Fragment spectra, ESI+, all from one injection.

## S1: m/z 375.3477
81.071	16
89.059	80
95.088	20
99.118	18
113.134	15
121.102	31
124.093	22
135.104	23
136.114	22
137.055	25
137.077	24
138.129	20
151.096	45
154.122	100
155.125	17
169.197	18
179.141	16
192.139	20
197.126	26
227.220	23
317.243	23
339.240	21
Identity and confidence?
Composition C22H47O4+; not identified further. A better scan would help confirm this. Some main peaks are unassigned, so the spectrum may be mixed. Retention 8.0 min.

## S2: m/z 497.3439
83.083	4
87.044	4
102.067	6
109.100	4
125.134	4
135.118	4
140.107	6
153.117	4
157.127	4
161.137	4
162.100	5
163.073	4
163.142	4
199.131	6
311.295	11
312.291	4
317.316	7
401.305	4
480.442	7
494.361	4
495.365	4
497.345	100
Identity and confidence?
Tentative composition C26H50NaO7+. Another ion of the same compound would help confirm this. Retention 8.0 min.

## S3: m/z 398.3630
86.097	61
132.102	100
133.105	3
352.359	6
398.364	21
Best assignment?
Tentatively 4-methyl-2-(octadecanoylamino)pentanoic acid, CCCCCCCCCCCCCCCCCC(=O)NC(CC(C)C)C(=O)O or a related isomer (C24H47NO3, [M+H]+). Likely class: Carboxylic acids and derivatives. Retention 8.0 min.
Ranked candidates for C24H47NO3 [M+H]+: 4-methyl-2-(octadecanoylamino)pentanoic acid, CCCCCCCCCCCCCCCCCC(=O)NC(CC(C)C)C(=O)O 37%; 3-methyl-2-(octadecanoylamino)pentanoic acid, CCCCCCCCCCCCCCCCCC(=O)NC(C(=O)O)C(C)CC 5%; not listed 58%
Assigned peaks: 86.097 C5H12N+; 132.102 C6H14NO2+; 352.359 C23H46NO+; 398.364 precursor

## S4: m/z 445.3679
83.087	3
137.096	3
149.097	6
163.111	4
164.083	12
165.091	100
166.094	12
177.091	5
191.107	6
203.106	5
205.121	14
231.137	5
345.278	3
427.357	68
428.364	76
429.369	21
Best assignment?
Ion C29H49O3+, likely [M+H]+ of C29H48O3; structure open. Likely class: Prenol lipids. Retention 8.0 min.
Ranked candidates for C29H48O3 [M+H]+: Cc1c(C)c2c(c(C)c1O)CC(=O)C(C)(CCCC(C)CCCC(C)CCCC(C)C)O2 4%; Cc1c(C)c2c(c(C)c1O)CCC(C)(CCCC(C)CCCC(C)CCCC(C)C=O)O2 (in silico) 3%; Cc1c(C)c2c(c(C)c1O)CCC(C)(CCCC(C)CCCC(C)CCCC1(C)CO1)O2 (in silico) 3%; not listed 90%
Assigned peaks: 149.097 C10H13O+; 164.083 C10H12O2+•; 165.091 C10H13O2+; 177.091 C11H13O2+; 191.107 C12H15O2+; 203.106 C13H15O2+; 231.137 C15H19O2+; 427.357 C29H47O2+

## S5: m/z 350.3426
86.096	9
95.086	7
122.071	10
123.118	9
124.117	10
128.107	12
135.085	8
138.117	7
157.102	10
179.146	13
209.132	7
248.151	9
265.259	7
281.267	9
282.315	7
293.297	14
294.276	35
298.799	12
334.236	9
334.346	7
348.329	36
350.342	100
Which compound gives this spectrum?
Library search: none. No formula scored well. By mass alone: 128.107 C7H14NO+, 95.086 C7H11+. Retention 8.1 min.

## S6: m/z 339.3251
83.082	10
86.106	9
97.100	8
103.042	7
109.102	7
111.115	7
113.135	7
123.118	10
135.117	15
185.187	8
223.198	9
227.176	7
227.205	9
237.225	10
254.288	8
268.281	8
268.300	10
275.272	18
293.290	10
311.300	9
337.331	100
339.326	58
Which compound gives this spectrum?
Tentative composition C22H43O2+. A better scan would help confirm this. Retention 8.1 min.

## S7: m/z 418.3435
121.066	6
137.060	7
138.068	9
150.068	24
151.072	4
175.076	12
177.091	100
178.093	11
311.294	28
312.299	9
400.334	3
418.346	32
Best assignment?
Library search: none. Ranked ion formulas (unconfirmed): C25H44N3O2+ 0.48. Retention 8.2 min.

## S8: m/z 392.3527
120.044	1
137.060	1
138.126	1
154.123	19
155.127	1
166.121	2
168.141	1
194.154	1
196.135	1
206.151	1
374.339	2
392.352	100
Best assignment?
Composition C25H46NO2+; not identified further. A better scan would help confirm this. Retention 8.2 min.
Assigned peaks: 154.123 C9H16NO+; 392.352 precursor

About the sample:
Sample origin: Homo sapiens
MS platform: maXis impact HD
Extract: 90% ethanol-water
Material: stool (fecal swab)
Method: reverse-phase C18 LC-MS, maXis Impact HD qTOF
Data set: American Gut Phase 1 - Metabolomics
